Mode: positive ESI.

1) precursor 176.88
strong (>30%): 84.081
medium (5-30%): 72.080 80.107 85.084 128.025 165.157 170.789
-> No formula scored well. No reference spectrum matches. Observed at 15.9 min.

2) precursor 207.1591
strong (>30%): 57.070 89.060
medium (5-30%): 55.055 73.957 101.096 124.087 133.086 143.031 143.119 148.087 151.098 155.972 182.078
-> Small ions: 151.098 C7H11N4+, 148.087 C8H10N3+, 133.086 C6H13O3+, 124.087 C6H10N3+, 101.096 C6H13O+, 89.060 C4H9O2+, 57.070 C4H9+. Often a marker: 89.060 (polyethylene glycol unit); isomers are possible. No formula scored well. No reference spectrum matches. Observed at 15.9 min.

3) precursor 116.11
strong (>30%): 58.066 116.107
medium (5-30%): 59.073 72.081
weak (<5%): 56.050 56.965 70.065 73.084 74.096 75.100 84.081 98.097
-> No formula scored well. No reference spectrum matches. Observed at 15.9 min.

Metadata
Organism or sample type: Homo sapiens
Acquired on: Q Exactive
Sample metadata: material: urine; clinical group: resistant hypertension patients; smoking: NonSmoker; method: pHILIC, Q Exactive, positive mode MS/MS; extract: chloroform/methanol/water (1:3:1)
Dataset: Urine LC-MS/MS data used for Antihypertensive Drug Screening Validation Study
